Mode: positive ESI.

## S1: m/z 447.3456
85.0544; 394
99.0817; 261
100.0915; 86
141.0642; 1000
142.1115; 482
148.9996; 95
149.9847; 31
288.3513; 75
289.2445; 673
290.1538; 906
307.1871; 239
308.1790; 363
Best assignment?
Tentative composition C28H47O4+. This scan alone may not settle the call. Some main peaks are unassigned, so the spectrum may be mixed. Eluted at 29.0 min.

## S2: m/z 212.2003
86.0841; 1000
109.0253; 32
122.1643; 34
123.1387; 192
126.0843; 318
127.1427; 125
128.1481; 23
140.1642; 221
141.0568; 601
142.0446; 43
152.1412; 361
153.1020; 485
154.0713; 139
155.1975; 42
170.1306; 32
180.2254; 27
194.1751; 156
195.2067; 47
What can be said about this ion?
Tentative composition C13H26NO+. Some main peaks are unassigned, so the spectrum may be mixed. Eluted at 29.1 min.

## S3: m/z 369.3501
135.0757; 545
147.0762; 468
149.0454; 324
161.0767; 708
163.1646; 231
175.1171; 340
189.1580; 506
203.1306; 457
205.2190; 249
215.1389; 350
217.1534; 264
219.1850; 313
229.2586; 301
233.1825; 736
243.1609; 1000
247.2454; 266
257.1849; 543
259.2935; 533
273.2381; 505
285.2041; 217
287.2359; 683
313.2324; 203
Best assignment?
Ion formula C27H45+; adduct and structure open. This scan alone may not settle the call. Some main peaks are unassigned, so the spectrum may be mixed. Eluted at 29.2 min.

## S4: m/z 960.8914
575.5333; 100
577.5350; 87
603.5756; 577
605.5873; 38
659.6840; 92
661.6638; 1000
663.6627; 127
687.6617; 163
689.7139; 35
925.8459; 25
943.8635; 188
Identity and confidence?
Precursor loses NH3 to 943.8635. Tentative composition C61H118NO6+. This scan alone may not settle the call. Eluted at 29.3 min.

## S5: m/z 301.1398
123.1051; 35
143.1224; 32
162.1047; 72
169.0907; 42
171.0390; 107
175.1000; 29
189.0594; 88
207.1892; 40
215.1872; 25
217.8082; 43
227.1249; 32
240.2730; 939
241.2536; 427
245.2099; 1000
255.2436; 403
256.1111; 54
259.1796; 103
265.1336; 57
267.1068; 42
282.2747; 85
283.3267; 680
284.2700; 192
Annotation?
Tentative composition C16H22NaO4+. This scan alone may not settle the call. Eluted at 29.3 min.

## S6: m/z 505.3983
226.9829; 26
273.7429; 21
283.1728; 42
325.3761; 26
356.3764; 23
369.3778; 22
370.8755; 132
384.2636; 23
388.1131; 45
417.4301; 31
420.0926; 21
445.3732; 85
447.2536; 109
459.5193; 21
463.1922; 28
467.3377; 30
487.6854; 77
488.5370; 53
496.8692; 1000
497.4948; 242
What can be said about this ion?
Tentative composition C30H53N2O4+. This scan alone may not settle the call. Some main peaks are unassigned, so the spectrum may be mixed. Eluted at 29.4 min.

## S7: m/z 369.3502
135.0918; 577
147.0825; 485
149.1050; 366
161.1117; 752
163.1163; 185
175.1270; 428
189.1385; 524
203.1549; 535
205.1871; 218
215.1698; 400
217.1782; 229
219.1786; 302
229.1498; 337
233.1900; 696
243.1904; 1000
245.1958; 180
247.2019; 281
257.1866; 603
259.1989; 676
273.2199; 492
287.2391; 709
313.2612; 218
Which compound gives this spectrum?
Tentative composition C27H45+. This scan alone may not settle the call. Some main peaks are unassigned, so the spectrum may be mixed. Eluted at 29.4 min.

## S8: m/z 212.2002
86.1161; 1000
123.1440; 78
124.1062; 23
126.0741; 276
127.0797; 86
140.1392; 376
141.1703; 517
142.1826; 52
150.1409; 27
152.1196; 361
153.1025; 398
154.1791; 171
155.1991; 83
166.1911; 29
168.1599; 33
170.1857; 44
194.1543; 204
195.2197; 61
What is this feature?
Tentative composition C13H26NO+. Some main peaks are unassigned, so the spectrum may be mixed. Eluted at 29.4 min.

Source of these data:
Mass spectrometer: LTQ Velos ETD
Method: LC-MS/MS lipidomics positive mode
Run type: pooled QC
Dataset: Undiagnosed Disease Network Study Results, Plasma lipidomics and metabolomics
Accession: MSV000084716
